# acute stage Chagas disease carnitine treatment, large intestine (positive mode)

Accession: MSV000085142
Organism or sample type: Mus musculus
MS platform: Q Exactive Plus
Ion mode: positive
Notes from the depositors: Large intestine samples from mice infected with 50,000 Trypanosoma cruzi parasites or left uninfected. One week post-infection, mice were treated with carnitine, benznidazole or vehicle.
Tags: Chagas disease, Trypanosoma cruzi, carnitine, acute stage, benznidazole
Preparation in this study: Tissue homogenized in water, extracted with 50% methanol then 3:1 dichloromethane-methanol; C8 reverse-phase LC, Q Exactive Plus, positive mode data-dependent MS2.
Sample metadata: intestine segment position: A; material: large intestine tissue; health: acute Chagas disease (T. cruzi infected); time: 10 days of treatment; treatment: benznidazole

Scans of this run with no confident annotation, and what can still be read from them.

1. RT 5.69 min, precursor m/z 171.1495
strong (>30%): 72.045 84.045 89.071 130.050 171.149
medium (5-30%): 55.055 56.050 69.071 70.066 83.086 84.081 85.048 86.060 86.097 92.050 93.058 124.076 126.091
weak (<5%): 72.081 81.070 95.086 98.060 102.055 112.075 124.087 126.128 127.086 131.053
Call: Tentative composition C9H19N2O+.
Peaks: 55.055 = C4H7+ | 56.050 = C3H6N+ | 69.071 = C5H9+ | 70.066 = C4H8N+ | 72.045 = C3H6NO+ (loss of C6H13N) | 81.070 = C6H9+ (loss of C3H10N2O) | 83.086 = C6H11+ (loss of C3H8N2O) | 84.045 = C4H6NO+ (loss of C5H13N) | 84.081 = C5H10N+ (loss of C4H9NO) | 86.060 = C4H8NO+ (loss of C5H11N) | 86.097 = C5H12N+ (loss of C4H7NO) | 89.071 = C3H9N2O+ (loss of C6H10) | 92.050 = C6H6N+ (loss of C3H13NO) | 93.058 = C6H7N+• | 112.075 = C6H10NO+ (loss of C3H9N) | 126.091 = C7H12NO+ (loss of C2H7N) | 126.128 = C8H16N+ (loss of CH3NO) | 171.149 = precursor

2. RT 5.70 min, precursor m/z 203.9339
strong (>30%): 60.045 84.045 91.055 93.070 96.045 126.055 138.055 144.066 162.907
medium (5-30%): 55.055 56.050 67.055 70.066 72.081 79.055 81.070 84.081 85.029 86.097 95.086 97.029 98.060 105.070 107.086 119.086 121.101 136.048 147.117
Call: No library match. No formula scored well.

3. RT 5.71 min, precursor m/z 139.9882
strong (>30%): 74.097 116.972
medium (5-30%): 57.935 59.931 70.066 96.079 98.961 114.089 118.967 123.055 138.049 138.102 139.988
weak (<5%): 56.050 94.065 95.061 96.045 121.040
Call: Likely inorganic or metal-containing ion. This scan alone may not settle the call.

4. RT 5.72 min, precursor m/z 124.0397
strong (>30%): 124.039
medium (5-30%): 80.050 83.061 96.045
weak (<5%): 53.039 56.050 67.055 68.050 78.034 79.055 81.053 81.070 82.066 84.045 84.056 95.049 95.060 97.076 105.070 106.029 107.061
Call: Tentatively nicotinic acid, O=C(O)c1cccnc1 or a related isomer (C6H5NO2, [M+H]+). Class: Pyridines and derivatives.
Possible structures for C6H5NO2 [M+H]+ (probability): 44% nicotinic acid, O=C(O)c1cccnc1 | 56% not listed
Peaks: 53.039 = C4H5+ (loss of C2HNO2) | 78.034 = C5H4N+ (loss of CH2O2) | 80.050 = C5H6N+ (loss of CO2) | 96.045 = C5H6NO+ (loss of CO) | 106.029 = C6H4NO+ (loss of H2O) | 124.039 = precursor

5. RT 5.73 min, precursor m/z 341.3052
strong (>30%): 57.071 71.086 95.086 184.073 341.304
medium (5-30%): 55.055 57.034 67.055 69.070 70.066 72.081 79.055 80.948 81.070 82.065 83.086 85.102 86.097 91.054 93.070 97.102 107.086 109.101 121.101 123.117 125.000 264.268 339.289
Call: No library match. No formula scored well. Small ions: 123.117 C9H15+, 121.101 C9H13+, 109.101 C8H13+, 107.086 C8H11+, 97.102 C7H13+, 95.086 C7H11+, 93.070 C7H9+, 91.054 C7H7+, 86.097 C5H12N+, 85.102 C6H13+, 83.086 C6H11+, 82.065 C5H8N+, 81.070 C6H9+, 79.055 C6H7+, 72.081 C4H10N+, 71.086 C5H11+, 70.066 C4H8N+, 69.070 C5H9+, 67.055 C5H7+, 57.071 C4H9+, 57.034 C3H5O+, 55.055 C4H7+.

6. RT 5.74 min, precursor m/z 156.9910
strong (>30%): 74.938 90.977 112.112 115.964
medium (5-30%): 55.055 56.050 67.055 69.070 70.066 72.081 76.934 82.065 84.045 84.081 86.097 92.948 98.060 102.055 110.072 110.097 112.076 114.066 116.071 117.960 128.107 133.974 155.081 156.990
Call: Likely inorganic or metal-containing ion. This scan alone may not settle the call.

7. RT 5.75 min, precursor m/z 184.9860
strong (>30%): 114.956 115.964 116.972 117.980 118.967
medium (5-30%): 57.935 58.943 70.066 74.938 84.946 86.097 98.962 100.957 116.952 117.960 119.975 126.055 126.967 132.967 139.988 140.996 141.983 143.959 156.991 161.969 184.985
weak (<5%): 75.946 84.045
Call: Likely inorganic or metal-containing ion.

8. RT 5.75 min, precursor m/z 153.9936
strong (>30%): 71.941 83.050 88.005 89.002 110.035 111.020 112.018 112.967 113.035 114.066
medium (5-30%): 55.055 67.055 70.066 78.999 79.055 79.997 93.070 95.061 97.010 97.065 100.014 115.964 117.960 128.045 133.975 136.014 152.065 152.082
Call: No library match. No formula scored well.

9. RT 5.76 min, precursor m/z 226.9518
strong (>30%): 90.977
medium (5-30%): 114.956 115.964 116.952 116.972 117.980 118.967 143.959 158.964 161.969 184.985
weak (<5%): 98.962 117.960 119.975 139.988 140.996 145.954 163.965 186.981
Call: Likely inorganic or metal-containing ion.

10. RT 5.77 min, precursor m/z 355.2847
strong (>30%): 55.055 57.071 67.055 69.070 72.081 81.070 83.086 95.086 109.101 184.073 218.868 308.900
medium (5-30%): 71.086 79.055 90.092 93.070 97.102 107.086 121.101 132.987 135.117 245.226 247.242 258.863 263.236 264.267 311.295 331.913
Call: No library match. No formula scored well. Neutral losses: CO2 to 311.295. Small ions: 135.117 C10H15+, 121.101 C9H13+, 109.101 C8H13+, 107.086 C8H11+, 97.102 C7H13+, 95.086 C7H11+, 93.070 C7H9+, 90.092 C4H12NO+, 83.086 C6H11+, 81.070 C6H9+, 79.055 C6H7+, 72.081 C4H10N+, 71.086 C5H11+, 69.070 C5H9+, 67.055 C5H7+, 57.071 C4H9+, 55.055 C4H7+.

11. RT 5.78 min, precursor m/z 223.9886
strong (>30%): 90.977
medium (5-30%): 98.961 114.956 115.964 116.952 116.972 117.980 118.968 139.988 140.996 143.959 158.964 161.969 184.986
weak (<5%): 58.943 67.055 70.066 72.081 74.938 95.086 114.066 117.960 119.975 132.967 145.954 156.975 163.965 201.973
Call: Likely inorganic or metal-containing ion.

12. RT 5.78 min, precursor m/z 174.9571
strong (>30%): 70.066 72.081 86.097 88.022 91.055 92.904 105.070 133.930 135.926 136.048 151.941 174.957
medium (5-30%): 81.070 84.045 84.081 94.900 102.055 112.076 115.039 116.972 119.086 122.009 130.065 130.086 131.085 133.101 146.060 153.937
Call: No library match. No formula scored well.

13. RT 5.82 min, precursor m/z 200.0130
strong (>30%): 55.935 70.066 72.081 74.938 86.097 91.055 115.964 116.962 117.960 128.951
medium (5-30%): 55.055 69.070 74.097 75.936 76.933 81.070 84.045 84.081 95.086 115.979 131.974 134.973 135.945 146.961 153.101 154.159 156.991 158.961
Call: Likely inorganic or metal-containing ion.

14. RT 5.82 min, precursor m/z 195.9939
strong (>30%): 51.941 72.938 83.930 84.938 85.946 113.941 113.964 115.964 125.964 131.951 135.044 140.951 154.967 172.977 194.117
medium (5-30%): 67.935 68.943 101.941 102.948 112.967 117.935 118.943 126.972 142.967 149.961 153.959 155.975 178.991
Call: Likely inorganic or metal-containing ion.

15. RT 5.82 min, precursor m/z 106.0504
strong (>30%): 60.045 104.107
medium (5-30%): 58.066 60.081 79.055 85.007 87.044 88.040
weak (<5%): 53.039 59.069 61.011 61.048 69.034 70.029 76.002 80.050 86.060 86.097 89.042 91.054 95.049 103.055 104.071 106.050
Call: [M+H]+ of C3H7NO3; best candidate, uncertain: SERINE, NC(CO)C(=O)O.
Possible structures for C3H7NO3 [M+H]+ (probability): 60% SERINE, NC(CO)C(=O)O | 40% not listed
Peaks: 60.045 = C2H6NO+ (loss of CH2O2) | 76.002 = CH2NO3+ (loss of C2H6) | 88.040 = C3H6NO2+ (loss of H2O) | 106.050 = precursor

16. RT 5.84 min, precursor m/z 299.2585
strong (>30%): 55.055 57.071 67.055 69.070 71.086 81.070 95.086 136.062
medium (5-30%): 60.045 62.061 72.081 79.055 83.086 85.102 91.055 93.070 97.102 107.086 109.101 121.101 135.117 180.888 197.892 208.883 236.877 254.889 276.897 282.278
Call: Ion formula C18H35O3+; adduct and structure open. Class: Fatty Acyls.
Peaks: 55.055 = C4H7+ | 57.071 = C4H9+ | 67.055 = C5H7+ | 69.070 = C5H9+ | 71.086 = C5H11+ | 79.055 = C6H7+ | 81.070 = C6H9+ | 83.086 = C6H11+ | 85.102 = C6H13+ | 91.055 = C7H7+ | 93.070 = C7H9+ | 95.086 = C7H11+ | 97.102 = C7H13+ | 107.086 = C8H11+ | 109.101 = C8H13+ | 121.101 = C9H13+ | 135.117 = C10H15+

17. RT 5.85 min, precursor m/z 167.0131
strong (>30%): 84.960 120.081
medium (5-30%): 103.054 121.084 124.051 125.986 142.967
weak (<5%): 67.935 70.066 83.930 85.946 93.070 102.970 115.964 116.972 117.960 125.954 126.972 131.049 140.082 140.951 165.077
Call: Likely inorganic or metal-containing ion. This scan alone may not settle the call.

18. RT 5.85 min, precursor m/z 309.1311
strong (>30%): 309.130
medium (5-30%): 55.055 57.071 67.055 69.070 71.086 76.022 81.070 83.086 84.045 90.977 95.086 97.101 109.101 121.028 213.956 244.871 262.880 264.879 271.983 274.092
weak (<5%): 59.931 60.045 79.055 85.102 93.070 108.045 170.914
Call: Tentative composition C11H21N2O8+. This spectrum alone may not be enough to confirm it.
Possible structures for C11H20N2O8 [M+H]+ (probability): 26% NC(=O)CCC(NCC(=O)C(O)C(O)C(O)CO)C(=O)O | 74% not listed
Peaks: 55.055 = C4H7+ | 57.071 = C4H9+ | 60.045 = C2H6NO+ | 67.055 = C5H7+ | 69.070 = C5H9+ | 71.086 = C5H11+ | 79.055 = C6H7+ | 81.070 = C6H9+ | 83.086 = C6H11+ | 84.045 = C4H6NO+ | 85.102 = C6H13+ | 93.070 = C7H9+ | 95.086 = C7H11+ | 97.101 = C7H13+ | 108.045 = C6H6NO+ | 109.101 = C8H13+ | 121.028 = C7H5O2+ | 274.092 = C11H16NO7+ (loss of H2O + NH3) | 309.130 = precursor

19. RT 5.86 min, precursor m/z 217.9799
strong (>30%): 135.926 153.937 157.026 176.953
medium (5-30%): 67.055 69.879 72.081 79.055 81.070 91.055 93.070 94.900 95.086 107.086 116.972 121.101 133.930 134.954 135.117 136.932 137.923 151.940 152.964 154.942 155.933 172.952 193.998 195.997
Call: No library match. No formula scored well.
